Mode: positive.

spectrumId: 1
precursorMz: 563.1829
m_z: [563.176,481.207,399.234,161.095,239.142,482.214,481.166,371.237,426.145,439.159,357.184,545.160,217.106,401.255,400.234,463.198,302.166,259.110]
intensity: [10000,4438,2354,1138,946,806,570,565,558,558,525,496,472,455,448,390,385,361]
Candidate ion formulas, none certain: C24H37O11P2+, score 0.18. It comes off at 3.3 min.

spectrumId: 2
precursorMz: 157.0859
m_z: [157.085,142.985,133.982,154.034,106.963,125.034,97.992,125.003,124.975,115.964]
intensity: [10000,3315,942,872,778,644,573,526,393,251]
Reads as inorganic or metal-containing ion. This scan alone may not settle the call. Confidence 0.67. It comes off at 4.1 min.

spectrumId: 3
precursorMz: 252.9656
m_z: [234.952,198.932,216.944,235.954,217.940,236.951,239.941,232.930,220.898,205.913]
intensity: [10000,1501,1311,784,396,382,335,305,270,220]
Reads as inorganic or metal-containing ion. Confidence 0.80. It comes off at 3.3 min.

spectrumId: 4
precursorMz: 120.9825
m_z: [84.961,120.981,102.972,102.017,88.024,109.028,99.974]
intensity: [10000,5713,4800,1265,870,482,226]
Reads as inorganic or metal-containing ion. This scan alone may not settle the call. Confidence 0.51. It comes off at 4.0 min.

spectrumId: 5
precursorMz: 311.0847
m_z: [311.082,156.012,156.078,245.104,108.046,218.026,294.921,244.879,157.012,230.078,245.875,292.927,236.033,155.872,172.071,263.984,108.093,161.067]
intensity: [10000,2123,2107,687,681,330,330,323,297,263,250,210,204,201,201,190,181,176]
label: ["C12H15N4O4S+ precursor","C6H6NO2S+","C6H10N3O2+","C12H13N4O2+ loss of H2O2S","C6H6NO+","C11H8NO2S+ loss of CH7N3O2",null,null,null,null,null,null,null,null,"C6H10N3O3+",null,null,"C4H9N4O3+"]
Tentatively Sulfadimethoxine, COc1cc(NS(=O)(=O)c2ccc(N)cc2)nc(OC)n1 (C12H14N4O4S, [M+H]+). Likely class: Benzene and substituted derivatives. Confidence 0.56. It comes off at 3.5 min.
Candidates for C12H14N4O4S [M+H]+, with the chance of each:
  Sulfadimethoxine, COc1cc(NS(=O)(=O)c2ccc(N)cc2)nc(OC)n1: 56%
  Sulfadoxine, COc1ncnc(NS(=O)(=O)c2ccc(N)cc2)c1OC: 9%
  sulphamoprine, COc1cc(OC)nc(NS(=O)(=O)c2ccc(N)cc2)n1: 7%
  not listed: 28%

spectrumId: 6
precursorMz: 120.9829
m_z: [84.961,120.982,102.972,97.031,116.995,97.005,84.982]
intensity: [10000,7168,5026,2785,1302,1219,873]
Neutral losses: H2O to 102.972, 2 H2O to 84.961. It comes off at 4.0 min.

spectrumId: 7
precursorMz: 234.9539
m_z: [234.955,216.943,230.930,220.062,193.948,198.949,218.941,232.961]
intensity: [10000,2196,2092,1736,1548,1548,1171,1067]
Reads as inorganic or metal-containing ion. This scan alone may not settle the call. Confidence 0.71. It comes off at 4.0 min.

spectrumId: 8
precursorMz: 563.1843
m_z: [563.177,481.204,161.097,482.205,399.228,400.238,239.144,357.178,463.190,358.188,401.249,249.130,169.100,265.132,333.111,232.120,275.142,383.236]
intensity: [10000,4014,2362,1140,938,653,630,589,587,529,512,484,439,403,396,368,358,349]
Candidate ion formulas, none certain: C24H37O11P2+, score 0.15. It comes off at 3.3 min.

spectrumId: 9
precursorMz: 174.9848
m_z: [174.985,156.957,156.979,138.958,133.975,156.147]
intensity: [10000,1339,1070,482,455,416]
Reads as inorganic or metal-containing ion. This scan alone may not settle the call. Confidence 0.76. It comes off at 4.1 min.

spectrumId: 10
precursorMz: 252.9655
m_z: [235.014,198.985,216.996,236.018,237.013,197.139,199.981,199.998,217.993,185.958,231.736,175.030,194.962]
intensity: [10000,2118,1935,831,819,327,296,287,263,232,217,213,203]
Reads as inorganic or metal-containing ion. This scan alone may not settle the call. Confidence 0.77. It comes off at 3.3 min.

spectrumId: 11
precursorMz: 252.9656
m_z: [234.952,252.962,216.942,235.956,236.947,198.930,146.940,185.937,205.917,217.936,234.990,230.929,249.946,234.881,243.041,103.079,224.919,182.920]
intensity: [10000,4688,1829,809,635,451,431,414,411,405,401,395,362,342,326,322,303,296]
Reads as inorganic or metal-containing ion. Confidence 0.80. It comes off at 4.0 min.

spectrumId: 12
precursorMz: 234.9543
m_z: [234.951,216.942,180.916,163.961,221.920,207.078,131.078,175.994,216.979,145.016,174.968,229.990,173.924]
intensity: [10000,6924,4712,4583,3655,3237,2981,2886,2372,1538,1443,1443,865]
Reads as inorganic or metal-containing ion. This scan alone may not settle the call. Confidence 0.71. It comes off at 4.1 min.

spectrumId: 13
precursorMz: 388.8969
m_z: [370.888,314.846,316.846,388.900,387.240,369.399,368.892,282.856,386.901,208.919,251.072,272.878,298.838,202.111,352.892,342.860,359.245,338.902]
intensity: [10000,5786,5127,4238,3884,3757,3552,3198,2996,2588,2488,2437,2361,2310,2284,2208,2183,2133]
Neutral losses: H2O to 370.888, HF to 368.892. It comes off at 4.1 min.

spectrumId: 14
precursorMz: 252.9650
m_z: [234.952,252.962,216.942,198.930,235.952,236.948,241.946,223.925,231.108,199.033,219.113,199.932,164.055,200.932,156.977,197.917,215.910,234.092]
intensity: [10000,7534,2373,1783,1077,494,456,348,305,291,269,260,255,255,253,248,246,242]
Reads as inorganic or metal-containing ion. Confidence 0.80. It comes off at 3.3 min.

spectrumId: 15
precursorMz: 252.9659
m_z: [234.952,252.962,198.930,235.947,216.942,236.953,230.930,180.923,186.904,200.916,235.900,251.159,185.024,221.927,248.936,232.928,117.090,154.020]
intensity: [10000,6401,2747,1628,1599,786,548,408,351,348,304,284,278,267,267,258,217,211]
Reads as inorganic or metal-containing ion. Confidence 0.80. It comes off at 4.0 min.

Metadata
Organism or sample type: Homo sapiens
MS platform: maXis
Study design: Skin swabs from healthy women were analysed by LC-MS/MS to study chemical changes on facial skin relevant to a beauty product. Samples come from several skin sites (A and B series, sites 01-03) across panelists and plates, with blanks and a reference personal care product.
Sample metadata: material: facial skin swab; method: C18 reverse phase, ESI positive, maXis; clinical group: healthy; extract: ethanol-water 1:1
Title: Shiseido skin samples
Keywords: skin, beauty products
